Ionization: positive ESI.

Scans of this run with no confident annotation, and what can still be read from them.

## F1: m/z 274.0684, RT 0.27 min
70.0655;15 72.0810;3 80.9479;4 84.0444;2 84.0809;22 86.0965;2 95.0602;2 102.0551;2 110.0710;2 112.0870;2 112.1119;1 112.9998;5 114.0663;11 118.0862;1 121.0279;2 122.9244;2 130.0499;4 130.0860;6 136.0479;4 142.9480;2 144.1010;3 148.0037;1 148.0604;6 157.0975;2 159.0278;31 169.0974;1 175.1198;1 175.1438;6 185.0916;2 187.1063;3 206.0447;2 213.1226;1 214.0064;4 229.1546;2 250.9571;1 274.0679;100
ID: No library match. No confident formula. Low-mass fragments fit 130.0499 C5H8NO3+, 114.0663 C4H8N3O+, 84.0809 C5H10N+, 72.0810 C4H10N+, 70.0655 C4H8N+. Possible markers: 84.0809 (lysine or pipecolate immonium), 70.0655 (proline immonium).

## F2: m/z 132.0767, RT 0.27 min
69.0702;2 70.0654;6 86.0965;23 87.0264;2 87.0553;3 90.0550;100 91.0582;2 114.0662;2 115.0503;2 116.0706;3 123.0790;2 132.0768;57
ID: Likely Creatine, CN(CC(=O)O)C(=N)N (C4H9N3O2, [M+H]+). Estimated probability 0.89.
Structure candidates for C4H9N3O2 [M+H]+, most likely first: Creatine, CN(CC(=O)O)C(=N)N, p=0.89; none of these, p=0.11

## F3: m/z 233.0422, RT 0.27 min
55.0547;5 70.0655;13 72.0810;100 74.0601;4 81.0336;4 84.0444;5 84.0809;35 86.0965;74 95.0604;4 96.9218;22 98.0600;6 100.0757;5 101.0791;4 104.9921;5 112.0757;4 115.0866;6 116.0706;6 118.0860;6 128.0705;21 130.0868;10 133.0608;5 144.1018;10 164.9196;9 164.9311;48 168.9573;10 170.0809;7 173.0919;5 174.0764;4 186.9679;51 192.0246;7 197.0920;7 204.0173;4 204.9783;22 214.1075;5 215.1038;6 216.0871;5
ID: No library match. No confident formula. Low-mass fragments fit 116.0706 C5H10NO2+, 98.0600 C5H8NO+, 84.0809 C5H10N+, 72.0810 C4H10N+, 70.0655 C4H8N+. Possible markers: 84.0809 (lysine or pipecolate immonium).

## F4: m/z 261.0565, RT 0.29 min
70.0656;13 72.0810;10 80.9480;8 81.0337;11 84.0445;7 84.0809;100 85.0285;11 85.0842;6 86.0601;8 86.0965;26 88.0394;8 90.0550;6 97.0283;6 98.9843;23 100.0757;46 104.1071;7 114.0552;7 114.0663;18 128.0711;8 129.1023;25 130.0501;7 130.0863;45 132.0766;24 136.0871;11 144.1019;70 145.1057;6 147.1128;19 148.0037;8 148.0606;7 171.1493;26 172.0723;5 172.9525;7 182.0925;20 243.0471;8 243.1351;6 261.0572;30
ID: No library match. No confident formula. Low-mass fragments fit 97.0283 C5H5O2+, 85.0285 C4H5O2+, 81.0337 C5H5O+.

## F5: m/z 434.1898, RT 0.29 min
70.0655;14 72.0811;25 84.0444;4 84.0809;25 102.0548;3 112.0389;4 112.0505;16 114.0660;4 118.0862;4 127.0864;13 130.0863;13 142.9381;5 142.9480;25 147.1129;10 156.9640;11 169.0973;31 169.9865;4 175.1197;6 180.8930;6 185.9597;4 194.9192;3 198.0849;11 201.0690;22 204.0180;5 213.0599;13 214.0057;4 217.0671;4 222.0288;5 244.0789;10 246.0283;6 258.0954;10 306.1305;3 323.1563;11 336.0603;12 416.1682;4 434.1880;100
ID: Tentative composition C17H32N5O4S2+. This scan alone may not settle the call. Estimated probability 0.72.

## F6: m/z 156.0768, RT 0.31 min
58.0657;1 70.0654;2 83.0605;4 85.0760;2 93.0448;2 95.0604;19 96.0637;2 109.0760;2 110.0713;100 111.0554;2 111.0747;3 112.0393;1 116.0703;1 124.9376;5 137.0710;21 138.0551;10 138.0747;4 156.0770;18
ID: Likely histidine, NC(Cc1c[nH]cn1)C(=O)O (C6H9N3O2, [M+H]+). Class: Carboxylic acids and derivatives. Estimated probability 0.83.
Structure candidates for C6H9N3O2 [M+H]+, most likely first: histidine, NC(Cc1c[nH]cn1)C(=O)O, p=0.83; none of these, p=0.17

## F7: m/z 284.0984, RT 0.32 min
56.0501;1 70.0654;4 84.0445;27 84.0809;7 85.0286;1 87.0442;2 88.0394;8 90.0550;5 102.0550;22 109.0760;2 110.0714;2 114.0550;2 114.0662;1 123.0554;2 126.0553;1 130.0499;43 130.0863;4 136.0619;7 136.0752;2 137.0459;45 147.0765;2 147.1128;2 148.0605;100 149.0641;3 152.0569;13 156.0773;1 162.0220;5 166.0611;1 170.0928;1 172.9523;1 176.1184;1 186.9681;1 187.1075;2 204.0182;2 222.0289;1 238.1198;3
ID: Likely formula C10H13N5O5 ([M+H]+, ion C10H14N5O5+). This scan alone may not settle the call. Estimated probability 0.70.
Structure candidates for C10H13N5O5 [M+H]+, most likely first: Crotonoside, Nc1nc(O)nc2c1ncn2C1OC(CO)C(O)C1O, p=0.10; Guanosine, Nc1nc2c(ncn2C2OC(CO)C(O)C2O)c(=O)[nH]1, p=0.04; 7-beta-Ribofuranosylguanine, Nc1nc2ncn(C3OC(CO)C(O)C3O)c2c(=O)[nH]1, p=0.04; none of these, p=0.82

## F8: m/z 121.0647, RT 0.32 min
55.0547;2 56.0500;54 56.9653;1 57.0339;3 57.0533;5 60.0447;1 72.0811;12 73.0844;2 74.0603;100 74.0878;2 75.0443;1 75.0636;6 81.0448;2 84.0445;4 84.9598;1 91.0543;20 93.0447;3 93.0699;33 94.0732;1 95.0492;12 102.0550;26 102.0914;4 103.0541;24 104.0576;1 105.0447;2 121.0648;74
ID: Composition C8H9O+; not identified further. Some main peaks are unassigned, so the spectrum may be mixed.

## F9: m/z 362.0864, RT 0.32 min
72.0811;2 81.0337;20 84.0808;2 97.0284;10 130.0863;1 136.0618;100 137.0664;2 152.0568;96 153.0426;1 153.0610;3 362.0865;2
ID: Tentative composition C11H17N5O7P+. Class: Purine nucleotides. Estimated probability 0.57.
Structure candidates for C11H16N5O7P [M+H]+, most likely first: COP(=O)(O)OC1C(CO)OC(n2cnc3c(N)ncnc32)C1O, p=0.30; COP(=O)(O)OCC1OC(n2cnc3c(N)ncnc32)C(O)C1O, p=0.03; none of these, p=0.67

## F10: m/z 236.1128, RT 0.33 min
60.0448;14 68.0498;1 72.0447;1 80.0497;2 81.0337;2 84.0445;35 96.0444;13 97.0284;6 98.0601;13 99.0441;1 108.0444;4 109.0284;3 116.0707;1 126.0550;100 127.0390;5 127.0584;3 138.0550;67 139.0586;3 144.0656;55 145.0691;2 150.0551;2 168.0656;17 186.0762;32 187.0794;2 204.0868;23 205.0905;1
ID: Likely Methyl 2-acetamido-2-deoxy-glucopyranoside, COC1OC(CO)C(O)C(O)C1NC(C)=O or a close isomer (C9H17NO6, [M+H]+). Class: Organooxygen compounds. Estimated probability 0.84.
Structure candidates for C9H17NO6 [M+H]+, most likely first: Methyl 2-acetamido-2-deoxy-glucopyranoside, COC1OC(CO)C(O)C(O)C1NC(C)=O, p=0.30; COC1OC(CO)C(O)C(NC(C)=O)C1O, p=0.04; COC1OC(C(O)CO)C(O)C1NC(C)=O, p=0.03; none of these, p=0.63

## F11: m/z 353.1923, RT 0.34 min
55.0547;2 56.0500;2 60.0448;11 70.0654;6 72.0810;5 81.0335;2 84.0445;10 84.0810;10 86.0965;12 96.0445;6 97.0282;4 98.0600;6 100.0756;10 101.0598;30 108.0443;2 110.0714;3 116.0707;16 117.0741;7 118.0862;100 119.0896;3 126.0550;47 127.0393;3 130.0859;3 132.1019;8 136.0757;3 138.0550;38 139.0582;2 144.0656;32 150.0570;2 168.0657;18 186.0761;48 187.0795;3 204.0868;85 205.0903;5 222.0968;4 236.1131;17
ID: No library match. Candidate ion formulas, none certain: C14H29N2O8+, score 0.37. Low-mass fragments fit 144.0656 C6H10NO3+, 138.0550 C7H8NO2+, 126.0550 C6H8NO2+, 118.0862 C5H12NO2+, 101.0598 C5H9O2+.

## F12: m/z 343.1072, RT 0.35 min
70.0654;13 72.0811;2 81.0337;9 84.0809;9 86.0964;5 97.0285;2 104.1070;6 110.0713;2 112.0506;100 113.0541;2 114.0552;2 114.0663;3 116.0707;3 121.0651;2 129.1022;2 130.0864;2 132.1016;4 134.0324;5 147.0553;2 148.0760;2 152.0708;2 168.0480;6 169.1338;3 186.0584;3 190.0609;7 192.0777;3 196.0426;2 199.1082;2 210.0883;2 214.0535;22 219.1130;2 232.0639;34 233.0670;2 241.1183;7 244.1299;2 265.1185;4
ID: Likely formula C13H18N4O5S ([M+H]+, ion C13H19N4O5S+). Estimated probability 0.82.
Structure candidates for C13H18N4O5S [M+H]+, most likely first: Nc1ccn(C2OC(CSCCC(N)C(=O)O)=CC2O)c(=O)n1, p=0.44; none of these, p=0.56

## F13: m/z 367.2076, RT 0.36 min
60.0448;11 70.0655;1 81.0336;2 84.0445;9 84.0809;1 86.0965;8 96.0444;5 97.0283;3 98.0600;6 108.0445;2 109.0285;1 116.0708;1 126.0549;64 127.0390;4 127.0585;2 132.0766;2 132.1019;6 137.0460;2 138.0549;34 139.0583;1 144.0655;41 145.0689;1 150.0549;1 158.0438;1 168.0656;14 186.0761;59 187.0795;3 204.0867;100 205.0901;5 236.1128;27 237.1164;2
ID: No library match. Candidate ion formulas, none certain: C15H31N2O8+, score 0.32. Low-mass fragments fit 144.0655 C6H10NO3+, 138.0549 C7H8NO2+, 126.0549 C6H8NO2+, 84.0445 C4H6NO+, 60.0448 C2H6NO+.

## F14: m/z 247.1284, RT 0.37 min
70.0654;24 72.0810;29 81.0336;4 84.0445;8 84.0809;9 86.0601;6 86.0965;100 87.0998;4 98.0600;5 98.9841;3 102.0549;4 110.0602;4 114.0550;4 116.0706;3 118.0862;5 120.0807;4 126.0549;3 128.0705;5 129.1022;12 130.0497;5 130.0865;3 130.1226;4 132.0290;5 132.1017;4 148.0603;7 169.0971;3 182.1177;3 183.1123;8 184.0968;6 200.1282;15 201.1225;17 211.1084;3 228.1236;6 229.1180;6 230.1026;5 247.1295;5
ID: Likely formula C10H18N2O5 ([M+H]+, ion C10H19N2O5+). Class: Carboxylic acids and derivatives. Estimated probability 0.93.
Structure candidates for C10H18N2O5 [M+H]+, most likely first: Ile-Asp, CCC(C)C(N)C(=O)NC(CC(=O)O)C(=O)O, p=0.13; Leu-Asp, CC(C)CC(N)C(=O)NC(CC(=O)O)C(=O)O, p=0.11; Asp-Ile, CCC(C)C(NC(=O)C(N)CC(=O)O)C(=O)O, p=0.07; none of these, p=0.69

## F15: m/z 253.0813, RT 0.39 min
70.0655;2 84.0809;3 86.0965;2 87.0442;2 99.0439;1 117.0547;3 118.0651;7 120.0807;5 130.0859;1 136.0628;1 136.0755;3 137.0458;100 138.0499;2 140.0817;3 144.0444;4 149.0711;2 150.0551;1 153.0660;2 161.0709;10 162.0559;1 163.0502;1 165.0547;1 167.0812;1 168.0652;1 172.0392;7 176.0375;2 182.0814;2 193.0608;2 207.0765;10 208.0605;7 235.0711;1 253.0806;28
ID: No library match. No confident formula. Losses from the precursor: CH2O2 to 207.0765. Low-mass fragments fit 137.0458 C5H5N4O+, 118.0651 C8H8N+.
